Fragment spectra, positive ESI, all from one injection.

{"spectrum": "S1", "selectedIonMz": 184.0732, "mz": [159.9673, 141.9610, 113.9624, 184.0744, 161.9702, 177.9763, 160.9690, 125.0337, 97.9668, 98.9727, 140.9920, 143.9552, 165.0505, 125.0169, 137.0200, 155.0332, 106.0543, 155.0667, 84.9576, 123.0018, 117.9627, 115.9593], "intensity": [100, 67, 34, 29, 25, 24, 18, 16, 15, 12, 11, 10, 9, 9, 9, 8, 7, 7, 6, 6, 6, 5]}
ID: Composition C5H15NO4P+; not identified further. This scan alone may not settle the call. Some main peaks are unassigned, so the spectrum may be mixed. tR 21 s.

{"spectrum": "S2", "selectedIonMz": 157.0343, "mz": [79.0207, 133.9840, 116.9865, 139.0048, 95.9742, 142.9830, 84.9599, 110.1032, 106.9986, 157.0325, 136.1180, 96.9937, 129.0668, 80.0238, 116.0033, 124.9684, 139.9636, 150.9563, 98.9732, 134.9976], "intensity": [100, 15, 8, 8, 7, 6, 5, 5, 5, 5, 5, 5, 5, 4, 4, 4, 4, 4, 4, 4], "label": ["C2H7OS+", "", "", "", "", "", "", "", "C3H7S2+", "", "", "", "", "", "", "", "", "", "", ""]}
ID: Composition C4H13O2S2+; not identified further. This scan alone may not settle the call. tR 55 s.

{"spectrum": "S3", "selectedIonMz": 179.0164, "mz": [101.0035, 179.0166, 161.0822, 134.9536, 162.0675, 84.9594, 120.9458, 159.9418, 133.9900, 160.0083, 100.0731, 97.1024, 119.0108, 177.1064, 150.0085, 161.1316, 102.8865, 128.9611, 110.9334], "intensity": [100, 10, 8, 5, 5, 5, 5, 5, 4, 4, 4, 4, 4, 4, 3, 3, 3, 3, 2], "label": ["C2H6NaOS+", "precursor", "", "CH4NaO2S2+", "", "", "", "", "", "", "", "", "", "", "", "", "", "", ""]}
ID: Best ion formula, uncertain: C4H12NaO2S2+. This ion alone may not settle the call. tR 65 s.

{"spectrum": "S4", "selectedIonMz": 157.0341, "mz": [79.0215, 125.0039, 106.9896, 80.0231, 81.0175, 142.9854, 146.0050, 157.0309, 139.1152, 82.0170, 116.9691, 134.0277, 129.9858, 152.9988, 97.9522, 141.9952, 132.9527], "intensity": [100, 36, 19, 9, 9, 9, 9, 8, 7, 7, 7, 7, 6, 6, 5, 5, 4], "label": ["C2H7OS+", "", "", "", "", "", "", "", "", "", "", "", "", "", "", "", ""]}
ID: Composition C4H13O2S2+; not identified further. This scan alone may not settle the call. tR 91 s.

{"spectrum": "S5", "selectedIonMz": 179.0172, "mz": [101.0020, 112.9750, 98.9781, 84.9641, 107.0474, 170.9571, 101.0746, 144.9235, 159.9447, 116.9720, 134.9545, 95.0876, 151.0240, 114.0556, 152.9660, 160.9542, 120.0485], "intensity": [100, 9, 8, 7, 7, 6, 6, 6, 6, 6, 5, 5, 5, 4, 4, 3, 2], "label": ["C2H6NaOS+", "", "", "", "", "", "", "", "", "", "CH4NaO2S2+", "", "", "", "", "", ""]}
ID: Best ion formula, uncertain: C4H12NaO2S2+. This scan alone may not settle the call. tR 94 s.

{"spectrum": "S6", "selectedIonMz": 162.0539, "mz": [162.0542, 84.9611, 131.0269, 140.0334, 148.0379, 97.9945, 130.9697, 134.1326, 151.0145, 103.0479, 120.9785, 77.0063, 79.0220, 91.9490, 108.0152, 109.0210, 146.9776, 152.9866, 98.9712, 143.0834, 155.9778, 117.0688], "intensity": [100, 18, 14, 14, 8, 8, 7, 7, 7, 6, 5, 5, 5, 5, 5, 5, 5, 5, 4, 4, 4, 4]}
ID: Best ion formula, uncertain: C9H8NO2+. This scan alone may not settle the call. tR 124 s.

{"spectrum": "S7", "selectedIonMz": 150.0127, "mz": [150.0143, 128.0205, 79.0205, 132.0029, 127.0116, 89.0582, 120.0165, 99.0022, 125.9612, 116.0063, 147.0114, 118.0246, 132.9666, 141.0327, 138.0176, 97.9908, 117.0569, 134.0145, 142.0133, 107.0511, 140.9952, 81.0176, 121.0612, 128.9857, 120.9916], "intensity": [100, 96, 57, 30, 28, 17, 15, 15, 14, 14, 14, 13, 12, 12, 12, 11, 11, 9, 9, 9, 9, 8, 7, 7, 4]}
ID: Mass differences fit H2O to 132.0029. tR 130 s.

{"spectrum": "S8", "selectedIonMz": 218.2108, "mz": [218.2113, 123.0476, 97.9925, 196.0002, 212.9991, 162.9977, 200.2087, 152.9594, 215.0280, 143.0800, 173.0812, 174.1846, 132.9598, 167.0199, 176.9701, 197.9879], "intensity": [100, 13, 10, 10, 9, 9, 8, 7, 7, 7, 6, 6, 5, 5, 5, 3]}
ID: Best ion formula, uncertain: C12H28NO2+. This scan alone may not settle the call. tR 144 s.

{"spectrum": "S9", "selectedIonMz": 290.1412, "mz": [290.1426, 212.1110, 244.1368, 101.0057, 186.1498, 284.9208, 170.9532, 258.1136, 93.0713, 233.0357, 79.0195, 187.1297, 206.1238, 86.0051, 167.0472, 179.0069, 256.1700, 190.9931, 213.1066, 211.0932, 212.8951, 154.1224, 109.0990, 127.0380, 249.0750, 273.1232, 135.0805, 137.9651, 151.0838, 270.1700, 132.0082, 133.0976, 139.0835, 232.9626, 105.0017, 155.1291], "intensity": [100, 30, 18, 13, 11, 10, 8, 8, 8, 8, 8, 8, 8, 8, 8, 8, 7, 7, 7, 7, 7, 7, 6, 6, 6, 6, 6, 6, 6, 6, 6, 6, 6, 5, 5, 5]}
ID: Best ion formula, uncertain: C13H24NO4S+. tR 144 s.

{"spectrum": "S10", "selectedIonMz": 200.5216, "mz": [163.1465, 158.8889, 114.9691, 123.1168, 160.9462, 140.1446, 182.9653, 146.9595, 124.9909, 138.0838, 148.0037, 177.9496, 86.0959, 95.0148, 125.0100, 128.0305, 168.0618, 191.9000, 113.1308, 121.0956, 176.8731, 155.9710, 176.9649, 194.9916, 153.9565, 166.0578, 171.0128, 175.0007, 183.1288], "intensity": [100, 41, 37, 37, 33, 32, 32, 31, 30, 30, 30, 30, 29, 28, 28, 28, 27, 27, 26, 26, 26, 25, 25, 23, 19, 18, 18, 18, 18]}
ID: Unknown. tR 152 s.

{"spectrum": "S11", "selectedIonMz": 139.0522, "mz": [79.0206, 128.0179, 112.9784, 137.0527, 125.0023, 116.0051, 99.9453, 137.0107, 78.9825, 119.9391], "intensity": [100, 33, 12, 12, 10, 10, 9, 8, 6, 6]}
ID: Best ion formula, uncertain: C9H8Na+. This ion alone may not settle the call. Some main peaks are unassigned, so the spectrum may be mixed. tR 163 s.

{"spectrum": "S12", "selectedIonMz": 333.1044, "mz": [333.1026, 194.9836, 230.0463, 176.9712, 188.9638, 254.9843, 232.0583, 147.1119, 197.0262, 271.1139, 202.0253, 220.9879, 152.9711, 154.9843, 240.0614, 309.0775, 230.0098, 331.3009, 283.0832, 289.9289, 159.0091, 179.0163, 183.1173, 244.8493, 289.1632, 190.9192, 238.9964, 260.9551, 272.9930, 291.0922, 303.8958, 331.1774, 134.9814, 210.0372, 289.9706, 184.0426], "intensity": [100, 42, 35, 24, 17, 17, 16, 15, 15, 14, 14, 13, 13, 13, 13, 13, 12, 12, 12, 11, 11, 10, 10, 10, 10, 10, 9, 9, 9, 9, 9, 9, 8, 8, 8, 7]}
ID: Mass differences fit C2H2O to 291.0922. Low-mass fragments fit 147.1119 C6H15N2O2+. tR 170 s.

{"spectrum": "S13", "selectedIonMz": 157.0347, "mz": [79.0217, 125.0097, 80.0227, 131.9924, 139.1124, 126.0330, 122.0949, 90.9759, 114.0176, 136.0038, 109.9661, 146.0072, 116.0090, 138.0583, 96.9905, 147.0056, 129.9913], "intensity": [100, 24, 12, 10, 9, 8, 7, 7, 7, 6, 5, 5, 5, 4, 4, 4, 3], "label": ["C2H7OS+", "C3H9OS2+", "", "", "", "", "", "", "", "", "", "", "", "", "", "", ""]}
ID: Best ion formula, uncertain: C4H13O2S2+. This scan alone may not settle the call. tR 191 s.

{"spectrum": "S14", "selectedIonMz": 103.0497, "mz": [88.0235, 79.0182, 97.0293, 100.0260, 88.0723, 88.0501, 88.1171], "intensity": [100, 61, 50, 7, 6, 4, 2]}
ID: Best ion formula, uncertain: C3H7N2O2+. This scan alone may not settle the call. Some main peaks are unassigned, so the spectrum may be mixed. tR 209 s.

{"spectrum": "S15", "selectedIonMz": 375.2894, "mz": [357.2788, 358.2787, 247.1729, 195.1386, 375.2868, 133.0992, 339.2694, 201.1609, 229.1915, 141.0938, 79.0557, 112.9658, 264.2154, 175.1174, 344.1696, 81.0665, 123.1202, 181.1238, 175.1387, 163.1444, 176.1480, 303.9704, 323.9854, 95.0844, 245.1582, 149.1144, 211.1465, 238.9572, 174.1342, 283.9939, 187.0156, 221.1566, 107.0795, 289.1590, 332.0350, 121.0783], "intensity": [100, 24, 12, 12, 12, 9, 9, 8, 7, 6, 6, 6, 6, 6, 6, 5, 5, 5, 5, 5, 5, 5, 5, 5, 4, 4, 4, 4, 4, 4, 4, 4, 4, 4, 4, 3], "label": ["C24H37O2+", "", "", "C12H19O2+", "precursor", "", "C24H35O+", "", "", "", "", "", "", "", "", "", "", "", "", "", "", "", "", "C7H11+", "", "", "", "", "", "", "", "", "", "", "", ""]}
ID: Ion C24H39O3+, likely [M+H]+ of C24H38O3; structure open. tR 229 s.

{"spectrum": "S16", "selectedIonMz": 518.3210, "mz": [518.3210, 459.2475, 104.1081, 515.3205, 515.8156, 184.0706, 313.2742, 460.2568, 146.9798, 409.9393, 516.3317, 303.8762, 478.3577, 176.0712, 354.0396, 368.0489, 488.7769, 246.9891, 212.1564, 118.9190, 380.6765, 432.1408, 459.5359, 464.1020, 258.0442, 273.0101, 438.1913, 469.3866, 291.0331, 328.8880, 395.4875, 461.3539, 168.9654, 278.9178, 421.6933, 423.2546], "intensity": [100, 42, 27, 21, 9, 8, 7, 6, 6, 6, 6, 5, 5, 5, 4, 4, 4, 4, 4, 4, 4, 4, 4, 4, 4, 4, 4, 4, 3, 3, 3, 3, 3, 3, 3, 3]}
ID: Probably LPC 16:0, C24H50NO7P, as [M+Na]+. tR 271 s.

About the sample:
Instrument: maXis
Run type: pooled QC
Study: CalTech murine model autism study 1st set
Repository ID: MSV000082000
